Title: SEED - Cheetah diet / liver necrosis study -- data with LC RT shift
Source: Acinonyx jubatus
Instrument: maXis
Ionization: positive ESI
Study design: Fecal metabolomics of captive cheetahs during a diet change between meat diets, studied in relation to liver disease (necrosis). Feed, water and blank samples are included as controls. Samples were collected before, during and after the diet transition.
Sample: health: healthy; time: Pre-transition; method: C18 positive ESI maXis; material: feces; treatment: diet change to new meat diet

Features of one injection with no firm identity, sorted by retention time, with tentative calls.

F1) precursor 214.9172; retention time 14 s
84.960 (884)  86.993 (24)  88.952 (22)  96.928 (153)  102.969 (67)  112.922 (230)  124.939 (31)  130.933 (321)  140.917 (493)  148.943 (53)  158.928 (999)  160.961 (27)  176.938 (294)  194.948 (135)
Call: Likely inorganic or metal-containing ion.

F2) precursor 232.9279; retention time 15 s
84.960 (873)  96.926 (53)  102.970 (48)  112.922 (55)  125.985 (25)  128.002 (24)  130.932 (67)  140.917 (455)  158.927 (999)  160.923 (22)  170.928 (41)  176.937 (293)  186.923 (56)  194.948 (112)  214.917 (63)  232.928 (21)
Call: Likely inorganic or metal-containing ion.

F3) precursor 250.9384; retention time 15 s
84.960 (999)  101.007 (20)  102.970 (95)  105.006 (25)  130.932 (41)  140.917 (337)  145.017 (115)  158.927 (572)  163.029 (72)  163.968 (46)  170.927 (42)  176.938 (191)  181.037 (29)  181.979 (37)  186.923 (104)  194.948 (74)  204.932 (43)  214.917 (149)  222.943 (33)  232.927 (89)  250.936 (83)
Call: Likely inorganic or metal-containing ion.

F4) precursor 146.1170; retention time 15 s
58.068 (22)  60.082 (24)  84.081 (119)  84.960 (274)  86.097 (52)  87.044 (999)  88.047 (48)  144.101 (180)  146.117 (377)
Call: Tentatively Acetylcholine, CC(=O)OCC[N+](C)(C)C (C7H16NO2, [M]+).
Peak formulas, by exact mass: m/z 84.081 C5H10N+ (C2H6O2 lost); m/z 86.097 C5H12N+ (C2H4O2 lost); m/z 87.044 C4H7O2+ (C3H9N lost); m/z 146.117 C7H16NO2+ (precursor)
Possible structures for C7H16NO2 [M]+ (probability): Acetylcholine, CC(=O)OCC[N+](C)(C)C (0.57); Deoxycarnitine, C[N+](C)(C)CCCC(=O)O (0.09); not listed (0.34)

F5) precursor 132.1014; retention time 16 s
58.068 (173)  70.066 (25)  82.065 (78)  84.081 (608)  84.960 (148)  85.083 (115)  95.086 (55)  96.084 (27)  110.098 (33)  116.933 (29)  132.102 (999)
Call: Likely formula C6H13NO2 ([M+H]+, ion C6H14NO2+). A better scan would help confirm this.
Peak formulas, by exact mass: m/z 82.065 C5H8N+ (CH6O2 lost); m/z 84.081 C5H10N+ (CH4O2 lost); m/z 132.102 C6H14NO2+ (precursor)

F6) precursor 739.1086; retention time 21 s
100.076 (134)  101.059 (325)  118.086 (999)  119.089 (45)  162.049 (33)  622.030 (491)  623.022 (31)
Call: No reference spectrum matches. No formula scored well. Fragments with one fitting formula: 118.086 C5H12NO2+, 100.076 C5H10NO+.

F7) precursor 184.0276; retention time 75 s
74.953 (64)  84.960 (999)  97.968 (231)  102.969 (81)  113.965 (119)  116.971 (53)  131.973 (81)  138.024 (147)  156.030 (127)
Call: Likely inorganic or metal-containing ion.

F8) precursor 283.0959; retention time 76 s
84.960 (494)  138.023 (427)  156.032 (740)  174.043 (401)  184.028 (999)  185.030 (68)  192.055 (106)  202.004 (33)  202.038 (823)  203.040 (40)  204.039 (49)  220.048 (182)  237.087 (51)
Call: Probably not a sample metabolite as such: calcium adduct ion, CaC11H19N2O4+.

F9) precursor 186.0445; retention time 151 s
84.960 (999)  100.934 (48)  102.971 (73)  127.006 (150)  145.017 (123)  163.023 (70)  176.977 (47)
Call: Probably not a sample metabolite as such: calcium adduct ion, CaC6H12NO3+.

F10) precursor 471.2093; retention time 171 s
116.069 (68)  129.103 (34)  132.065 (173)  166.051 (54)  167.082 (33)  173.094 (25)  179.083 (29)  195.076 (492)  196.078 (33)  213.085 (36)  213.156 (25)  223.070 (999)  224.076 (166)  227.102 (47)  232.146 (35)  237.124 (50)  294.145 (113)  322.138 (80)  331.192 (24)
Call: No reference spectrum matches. No formula scored well. Fragments with one fitting formula: 132.065 C5H10NO3+, 116.069 C5H10NO2+.

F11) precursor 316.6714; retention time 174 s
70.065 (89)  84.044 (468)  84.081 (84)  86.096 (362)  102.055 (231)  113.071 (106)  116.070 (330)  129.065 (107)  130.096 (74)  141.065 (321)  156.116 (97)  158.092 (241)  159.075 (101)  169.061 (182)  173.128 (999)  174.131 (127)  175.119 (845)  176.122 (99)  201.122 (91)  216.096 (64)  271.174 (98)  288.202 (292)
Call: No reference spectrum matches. No formula scored well. Fragments with one fitting formula: 116.070 C5H10NO2+, 113.071 C5H9N2O+, 102.055 C4H8NO2+, 86.096 C5H12N+, 84.081 C5H10N+, 84.044 C4H6NO+, 70.065 C4H8N+. Often a marker: 86.096 (leucine or isoleucine immonium), 84.044 (glutamate or glutamine fragment); isomers are possible.

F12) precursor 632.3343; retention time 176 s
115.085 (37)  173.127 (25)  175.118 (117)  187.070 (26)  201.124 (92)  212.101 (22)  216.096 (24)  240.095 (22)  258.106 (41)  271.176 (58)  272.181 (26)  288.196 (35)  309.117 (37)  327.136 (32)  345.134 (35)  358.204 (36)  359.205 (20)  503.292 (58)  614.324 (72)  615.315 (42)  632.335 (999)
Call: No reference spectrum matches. No formula scored well. Precursor loses H2O to 614.324, C5H7NO3 to 503.292.

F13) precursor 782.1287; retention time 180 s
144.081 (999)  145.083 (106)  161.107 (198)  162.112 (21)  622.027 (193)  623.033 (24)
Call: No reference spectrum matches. No formula scored well. Fragments with one fitting formula: 161.107 C10H13N2+, 144.081 C10H10N+.

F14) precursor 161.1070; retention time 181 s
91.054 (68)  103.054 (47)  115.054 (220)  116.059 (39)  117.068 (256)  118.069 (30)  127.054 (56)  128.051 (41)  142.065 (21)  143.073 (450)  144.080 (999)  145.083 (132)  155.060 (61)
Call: [M+H]+ of C10H12N2, probably Tryptamine, NCCc1c[nH]c2ccccc12. Class: Indoles and derivatives.
Peak formulas, by exact mass: m/z 91.054 C7H7+ (C3H6N2 lost); m/z 103.054 C8H7+ (C2H6N2 lost); m/z 115.054 C9H7+ (CH6N2 lost); m/z 143.073 C10H9N+•; m/z 144.080 C10H10N+ (NH3 lost)
Possible structures for C10H12N2 [M+H]+ (probability): Tryptamine, NCCc1c[nH]c2ccccc12 (0.83); not listed (0.17)

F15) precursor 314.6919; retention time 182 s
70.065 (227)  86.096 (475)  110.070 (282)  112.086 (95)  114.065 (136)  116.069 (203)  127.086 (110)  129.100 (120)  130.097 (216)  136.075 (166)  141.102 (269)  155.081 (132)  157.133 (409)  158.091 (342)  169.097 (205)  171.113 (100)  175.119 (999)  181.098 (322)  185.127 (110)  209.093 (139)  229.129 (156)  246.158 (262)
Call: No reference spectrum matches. No formula scored well. Fragments with one fitting formula: 114.065 C4H8N3O+, 110.070 C5H8N3+, 86.096 C5H12N+, 70.065 C4H8N+. Often a marker: 110.070 (histidine immonium), 86.096 (leucine or isoleucine immonium), 70.065 (proline immonium); isomers are possible.

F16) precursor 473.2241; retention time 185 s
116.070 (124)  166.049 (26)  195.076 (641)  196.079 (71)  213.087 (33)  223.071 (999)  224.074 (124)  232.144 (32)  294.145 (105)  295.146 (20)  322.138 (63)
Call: Tentative composition C20H33N4O9+. This ion alone may not settle the call.
Peak formulas, by exact mass: m/z 116.070 C5H10NO2+; m/z 195.076 C9H11N2O3+; m/z 223.071 C10H11N2O4+; m/z 294.145 C14H20N3O4+; m/z 322.138 C15H20N3O5+

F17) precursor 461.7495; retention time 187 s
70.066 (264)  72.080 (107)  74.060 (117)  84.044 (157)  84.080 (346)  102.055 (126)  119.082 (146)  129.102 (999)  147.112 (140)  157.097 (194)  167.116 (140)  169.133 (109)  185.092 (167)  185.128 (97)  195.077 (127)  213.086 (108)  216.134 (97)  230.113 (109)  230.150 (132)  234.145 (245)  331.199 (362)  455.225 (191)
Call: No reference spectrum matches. No formula scored well. Fragments with one fitting formula: 169.133 C9H17N2O+, 157.097 C7H13N2O2+, 147.112 C6H15N2O2+, 102.055 C4H8NO2+, 84.080 C5H10N+, 84.044 C4H6NO+, 74.060 C3H8NO+, 72.080 C4H10N+, 70.066 C4H8N+. Often a marker: 84.080 (lysine or pipecolate immonium), 84.044 (glutamate or glutamine fragment), 70.066 (proline immonium); isomers are possible.

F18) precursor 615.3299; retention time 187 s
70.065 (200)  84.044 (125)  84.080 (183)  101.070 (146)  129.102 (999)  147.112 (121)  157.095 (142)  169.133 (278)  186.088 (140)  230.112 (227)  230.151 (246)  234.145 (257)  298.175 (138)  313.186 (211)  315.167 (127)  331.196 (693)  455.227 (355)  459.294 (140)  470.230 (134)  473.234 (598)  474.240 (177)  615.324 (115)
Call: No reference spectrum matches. No formula scored well. Fragments with one fitting formula: 147.112 C6H15N2O2+, 101.070 C4H9N2O+, 84.080 C5H10N+, 84.044 C4H6NO+, 70.065 C4H8N+. Often a marker: 84.080 (lysine or pipecolate immonium), 70.065 (proline immonium); isomers are possible.

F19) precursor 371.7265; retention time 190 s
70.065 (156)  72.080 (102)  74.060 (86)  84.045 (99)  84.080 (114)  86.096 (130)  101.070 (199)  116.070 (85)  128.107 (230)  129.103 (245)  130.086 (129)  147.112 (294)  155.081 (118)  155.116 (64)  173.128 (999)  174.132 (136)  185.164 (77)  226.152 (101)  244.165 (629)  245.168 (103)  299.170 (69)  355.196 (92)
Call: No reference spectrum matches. No formula scored well. Fragments with one fitting formula: 155.081 C7H11N2O2+, 147.112 C6H15N2O2+, 128.107 C7H14NO+, 116.070 C5H10NO2+, 101.070 C4H9N2O+, 86.096 C5H12N+, 84.080 C5H10N+, 84.045 C4H6NO+, 74.060 C3H8NO+, 72.080 C4H10N+, 70.065 C4H8N+. Often a marker: 70.065 (proline immonium); isomers are possible.

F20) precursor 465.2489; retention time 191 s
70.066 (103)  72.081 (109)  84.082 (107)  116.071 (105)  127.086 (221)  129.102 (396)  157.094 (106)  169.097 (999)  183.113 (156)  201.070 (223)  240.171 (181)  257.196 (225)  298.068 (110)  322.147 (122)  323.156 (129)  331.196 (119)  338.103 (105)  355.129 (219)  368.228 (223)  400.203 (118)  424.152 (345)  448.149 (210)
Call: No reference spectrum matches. No formula scored well. Fragments with one fitting formula: 127.086 C6H11N2O+, 116.071 C5H10NO2+, 72.081 C4H10N+, 70.066 C4H8N+.

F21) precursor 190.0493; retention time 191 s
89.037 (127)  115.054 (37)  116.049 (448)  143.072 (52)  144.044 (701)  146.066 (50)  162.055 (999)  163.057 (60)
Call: [M+H]+ of C10H7NO3, probably Kynurenic acid, O=C(O)c1cc(=O)c2ccccc2[nH]1. Class: Quinolines and derivatives.
Peak formulas, by exact mass: m/z 116.049 C8H6N+ (C2H2O3 lost); m/z 144.044 C9H6NO+ (CH2O2 lost); m/z 162.055 C9H8NO2+ (CO lost)
Possible structures for C10H7NO3 [M+H]+ (probability): Kynurenic acid, O=C(O)c1cc(=O)c2ccccc2[nH]1 (0.78); 8-hydroxy-2-quinolinecarboxylic acid, O=C(O)c1ccc2cccc(O)c2n1 (0.05); not listed (0.17)

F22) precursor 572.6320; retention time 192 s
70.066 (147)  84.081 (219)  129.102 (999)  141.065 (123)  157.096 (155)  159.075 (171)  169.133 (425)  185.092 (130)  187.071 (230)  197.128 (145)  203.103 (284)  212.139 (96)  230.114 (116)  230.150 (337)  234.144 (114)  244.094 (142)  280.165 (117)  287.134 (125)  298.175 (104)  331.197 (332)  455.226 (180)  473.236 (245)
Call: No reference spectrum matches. No formula scored well. Fragments with one fitting formula: 159.075 C6H11N2O3+, 141.065 C6H9N2O2+, 129.102 C6H13N2O+, 84.081 C5H10N+, 70.066 C4H8N+. Often a marker: 84.081 (lysine or pipecolate immonium); isomers are possible.
